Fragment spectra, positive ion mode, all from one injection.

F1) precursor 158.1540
55.935:5 57.071:17[C4H9+] 72.081:2 102.092:49[C5H12NO+] 113.060:2 125.003:4 128.951:3 146.961:4 153.956:2 158.154:100[precursor]
-> Likely formula C9H19NO ([M+H]+, ion C9H20NO+). RT 8.5 min.
Candidates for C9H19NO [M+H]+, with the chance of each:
- 3-methyl-N-(2-methylpropyl)butanamide, CC(C)CNC(=O)CC(C)C 6%
- N-(2-methylpropyl)pentanamide, CCCCC(=O)NCC(C)C 6%
- N,N-dibutylformamide, CCCCN(C=O)CCCC 5%
- none of these 83%

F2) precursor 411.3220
57.071:15[C4H9+] 69.071:11[C5H9+] 74.097:80[C4H12N+] 84.081:9[C5H10N+] 112.076:100[C6H10NO+] 134.060:12[C8H8NO+] 187.123:39[C12H15N2+] 209.108:12 320.259:20[C20H34NO2+] 338.232:14
-> Likely formula C23H42N2O4 ([M+H]+, ion C23H43N2O4+). RT 8.6 min.

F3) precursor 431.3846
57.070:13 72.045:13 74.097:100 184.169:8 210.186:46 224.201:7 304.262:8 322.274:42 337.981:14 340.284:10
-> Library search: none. No confident formula. Fragments with one fitting formula: 74.097 C4H12N+, 72.045 C3H6NO+, 57.070 C4H9+. RT 8.6 min.

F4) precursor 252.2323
67.055:55[C5H7+] 69.071:73[C5H9+] 81.070:93[C6H9+] 83.086:50[C6H11+] 95.086:100[C7H11+] 109.101:53[C8H13+] 128.053:56 134.060:78 217.195:56[C16H25+] 235.206:37[C16H27O+]
-> Tentatively the lipid FA 16:2 amide (C16H29NO, [M+H]+). RT 8.7 min.

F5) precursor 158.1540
55.935:7 57.071:16[C4H9+] 102.092:48[C5H12NO+] 113.060:2 125.003:4 128.951:5 135.945:2 146.961:4 153.956:3 158.154:100[precursor]
-> Likely formula C9H19NO ([M+H]+, ion C9H20NO+). RT 8.7 min.
Candidates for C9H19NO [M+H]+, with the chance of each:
- 3-methyl-N-(2-methylpropyl)butanamide, CC(C)CNC(=O)CC(C)C 6%
- N-(2-methylpropyl)pentanamide, CCCCC(=O)NCC(C)C 6%
- N,N-dibutylformamide, CCCCN(C=O)CCCC 5%
- none of these 83%

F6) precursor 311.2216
67.055:19[C5H7+] 71.086:19[C5H11+] 72.045:23 81.070:21[C6H9+] 83.086:23[C6H11+] 93.070:13[C7H9+] 95.086:22[C7H11+] 99.081:13[C6H11O+] 106.065:15 134.060:100
-> The ion is C18H31O4+. RT 8.8 min.

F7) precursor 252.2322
67.055:53[C5H7+] 69.071:68[C5H9+] 81.070:91[C6H9+] 83.086:49[C6H11+] 95.086:100[C7H11+] 109.101:53[C8H13+] 133.101:33[C10H13+] 217.195:58[C16H25+] 235.206:40[C16H27O+] 252.232:33[precursor]
-> Tentatively the lipid FA 16:2 amide (C16H29NO, [M+H]+). RT 8.8 min.

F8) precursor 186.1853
56.050:2[C3H6N+] 57.034:3[C3H5O+] 57.071:5[C4H9+] 67.055:2[C5H7+] 74.061:8[C3H8NO+] 74.097:3[C4H12N+] 81.070:5[C6H9+] 130.123:16[C7H16NO+] 130.159:23[C8H20N+] 186.185:100[precursor]
-> Likely formula C11H23NO ([M+H]+, ion C11H24NO+). RT 8.9 min.
Candidates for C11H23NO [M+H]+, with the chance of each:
- N,N-dibutylpropanamide, CCCCN(CCCC)C(=O)CC 30%
- none of these 70%

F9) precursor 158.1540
55.935:8 57.071:17[C4H9+] 72.081:3[C4H10N+] 102.092:47[C5H12NO+] 113.060:3 125.003:4 128.951:5 146.962:5 153.956:3 158.154:100[precursor]
-> Likely formula C9H19NO ([M+H]+, ion C9H20NO+). RT 8.9 min.
Candidates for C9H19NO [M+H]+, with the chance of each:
- 3-methyl-N-(2-methylpropyl)butanamide, CC(C)CNC(=O)CC(C)C 6%
- N-(2-methylpropyl)pentanamide, CCCCC(=O)NCC(C)C 6%
- N,N-dibutylformamide, CCCCN(C=O)CCCC 5%
- none of these 83%

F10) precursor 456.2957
69.071:37[C5H9+] 74.097:100[C4H12N+] 81.070:38[C6H9+] 109.065:27[C7H9O+] 112.076:65[C6H10NO+] 123.080:27[C8H11O+] 130.086:49[C6H12NO2+] 134.060:32[C8H8NO+] 291.196:65[C18H27O3+] 456.298:35[precursor]
-> Best ion formula, uncertain: C24H42NO7+. RT 8.9 min.

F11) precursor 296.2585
57.071:95[C4H9+] 67.055:30[C5H7+] 71.086:100[C5H11+] 81.070:53[C6H9+] 93.070:20[C7H9+] 95.086:21[C7H11+] 121.101:54[C9H13+] 123.081:28[C8H11O+] 123.117:23[C9H15+] 141.127:87[C9H17O+]
-> Likely formula C18H30O2 ([M+NH4]+, ion C18H34NO2+). RT 8.9 min.

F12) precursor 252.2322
55.055:34[C4H7+] 67.055:52[C5H7+] 69.071:71[C5H9+] 81.070:95[C6H9+] 83.086:48[C6H11+] 95.086:100[C7H11+] 109.101:51[C8H13+] 217.195:60[C16H25+] 234.149:45 235.205:40[C16H27O+]
-> Tentatively the lipid FA 16:2 amide (C16H29NO, [M+H]+). RT 9.0 min.

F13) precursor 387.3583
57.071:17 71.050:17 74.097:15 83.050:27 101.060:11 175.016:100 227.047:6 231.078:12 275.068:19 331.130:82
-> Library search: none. No confident formula. Fragments with one fitting formula: 101.060 C5H9O2+, 83.050 C5H7O+, 74.097 C4H12N+, 71.050 C4H7O+. RT 9.1 min.

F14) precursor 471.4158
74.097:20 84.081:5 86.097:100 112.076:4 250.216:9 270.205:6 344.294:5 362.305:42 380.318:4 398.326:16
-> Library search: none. No confident formula. Fragments with one fitting formula: 86.097 C5H12N+, 74.097 C4H12N+. Possible markers: 86.097 (leucine or isoleucine immonium). RT 9.1 min.

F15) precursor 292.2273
57.071:73[C4H9+] 95.050:75[C6H7O+] 149.096:65[C10H13O+] 151.112:63[C10H15O+] 167.994:44 177.128:47[C12H17O+] 179.143:65[C12H19O+] 275.134:100 275.200:64 292.227:41[precursor]
-> Best ion formula, uncertain: C18H30NO2+. RT 9.1 min.

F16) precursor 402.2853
57.071:13[C4H9+] 74.097:100[C4H12N+] 81.070:8[C6H9+] 90.056:9[C3H8NO2+] 95.086:9[C7H11+] 113.096:10[C7H13O+] 178.086:11[C10H12NO2+] 179.090:13 366.243:8 384.254:10
-> Best ion formula, uncertain: C21H40NO6+. RT 9.1 min.

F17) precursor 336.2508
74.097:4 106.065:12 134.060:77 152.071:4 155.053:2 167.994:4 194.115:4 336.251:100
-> Best ion formula, uncertain: C18H35NNaO3+. Another ion of the same compound would help confirm this. RT 9.2 min.

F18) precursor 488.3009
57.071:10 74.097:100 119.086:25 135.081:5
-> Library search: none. Formula candidates: C28H42NO6+ (score 0.85, explains 86%). If C28H42NO6+: fragment formulas: 135.081 C9H11O+, 119.086 C9H11+, 74.097 C4H12N+, 57.071 C4H9+. RT 9.2 min.

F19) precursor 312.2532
57.071:50[C4H9+] 81.070:14[C6H9+] 107.086:11[C8H11+] 109.102:11[C8H13+] 127.112:35[C8H15O+] 151.112:12[C10H15O+] 179.143:100[C12H19O+] 277.216:79[C18H29O2+] 294.243:13[C18H32NO2+] 295.227:44[C18H31O3+]
-> Likely formula C18H30O3 ([M+NH4]+, ion C18H34NO3+). RT 9.2 min.
Candidates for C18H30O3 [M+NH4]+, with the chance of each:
- 7-(5-heptylfuran-2-yl)heptanoic acid, CCCCCCCc1ccc(CCCCCCC(=O)O)o1 14%
- none of these 86%

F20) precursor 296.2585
57.071:60[C4H9+] 67.055:33[C5H7+] 69.070:27[C5H9+] 71.086:35[C5H11+] 81.070:47[C6H9+] 95.086:42[C7H11+] 121.101:31[C9H13+] 134.060:36 141.127:24[C9H17O+] 178.086:100
-> The ion is C18H34NO2+. RT 9.3 min.

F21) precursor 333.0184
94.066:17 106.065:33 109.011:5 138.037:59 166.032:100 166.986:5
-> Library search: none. Formula candidates: C14H9N2O6S+ (score 0.23, explains 94%). Fragments with one fitting formula: 106.065 C7H8N+, 94.066 C6H8N+. RT 9.3 min.

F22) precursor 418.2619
71.086:8[C5H11+] 72.045:100[C3H6NO+] 81.070:10[C6H9+] 88.022:9[C3H6NS+] 95.086:11[C7H11+] 106.032:21[C3H8NOS+] 147.117:11[C11H15+] 165.128:11[C11H17O+] 277.216:18[C18H29O2+] 295.227:18
-> Likely formula C21H39NO5S ([M+H]+, ion C21H40NO5S+). RT 9.3 min.

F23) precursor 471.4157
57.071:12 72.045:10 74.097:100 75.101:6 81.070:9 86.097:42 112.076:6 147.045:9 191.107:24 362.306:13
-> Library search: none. Formula candidates: C27H55N2O4+ (score 0.54, explains 54%). Top candidate: [M+H]+ of C27H54N2O4. If C27H55N2O4+: assigned ions: 191.107 C12H15O2+, 147.045 C9H7O2+, 112.076 C6H10NO+, 86.097 C5H12N+, 81.070 C6H9+, 74.097 C4H12N+, 72.045 C3H6NO+, 57.071 C4H9+. RT 9.4 min.

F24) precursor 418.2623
69.071:10[C5H9+] 72.045:100[C3H6NO+] 74.097:14[C4H12N+] 81.070:11[C6H9+] 95.086:10[C7H11+] 106.032:16[C3H8NOS+] 262.200:11 277.216:17 295.227:19[C18H31O3+] 298.921:20
-> Likely formula C21H39NO5S ([M+H]+, ion C21H40NO5S+). RT 9.4 min.

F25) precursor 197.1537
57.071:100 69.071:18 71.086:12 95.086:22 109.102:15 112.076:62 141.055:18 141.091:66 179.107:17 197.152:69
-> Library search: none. No confident formula. Precursor loses C4H8 to 141.091. Fragments with one fitting formula: 141.091 C8H13O2+, 109.102 C8H13+, 95.086 C7H11+, 71.086 C5H11+, 69.071 C5H9+. RT 9.5 min.

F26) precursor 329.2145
69.071:58[C5H9+] 81.070:46[C6H9+] 87.027:48[C4H7S+] 95.086:42[C7H11+] 97.011:63[C5H5S+] 111.027:60[C6H7S+] 155.089:45[C9H15S+] 167.089:88[C10H15S+] 293.193:100[C18H29OS+] 311.204:48
-> Best ion formula, uncertain: C18H33O3S+. RT 9.5 min.

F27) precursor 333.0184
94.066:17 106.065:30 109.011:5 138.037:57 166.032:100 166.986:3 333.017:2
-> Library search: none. Formula candidates: C14H9N2O6S+ (score 0.08, explains 92%). Fragments with one fitting formula: 106.065 C7H8N+, 94.066 C6H8N+. RT 9.5 min.

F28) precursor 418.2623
57.071:13[C4H9+] 72.045:53[C3H6NO+] 74.097:100[C4H12N+] 81.071:6[C6H9+] 95.086:6[C7H11+] 106.032:11[C3H8NOS+] 112.076:4[C6H10NO+] 165.127:4[C11H17O+] 277.216:9[C18H29O2+] 295.227:10[C18H31O3+]
-> Likely formula C21H39NO5S ([M+H]+, ion C21H40NO5S+). RT 9.6 min.

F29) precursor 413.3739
57.071:10[C4H9+] 72.045:6[C3H6NO+] 74.097:100[C4H12N+] 95.086:3 184.170:5[C11H22NO+] 210.185:18[C13H24NO+] 230.175:3 304.264:5 322.275:18 340.285:5[C20H38NO3+]
-> Best ion formula, uncertain: C24H49N2O3+. Another ion of the same compound would help confirm this. RT 9.6 min.

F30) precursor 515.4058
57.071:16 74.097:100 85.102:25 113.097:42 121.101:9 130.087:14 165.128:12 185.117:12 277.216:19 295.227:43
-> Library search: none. No confident formula. Fragments with one fitting formula: 165.128 C11H17O+, 130.087 C6H12NO2+, 121.101 C9H13+, 113.097 C7H13O+, 85.102 C6H13+, 74.097 C4H12N+. RT 9.7 min.

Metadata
MS platform: Q Exactive HF
Preparation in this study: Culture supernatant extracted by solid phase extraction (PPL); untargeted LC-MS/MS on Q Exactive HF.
Study design: Exo-metabolomics of culture supernatant from iron oxidizing bacteria, compared with medium blanks. Supernatants were solid phase extracted and analysed by untargeted LC-MS/MS.
Sample metadata: extract: solid phase extraction (PPL); material: culture supernatant
Data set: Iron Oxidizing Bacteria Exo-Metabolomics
Keywords: Non-targeted Metabolomics, Iron Oxidizing Bacteria, Exo-Metabolome
Accession: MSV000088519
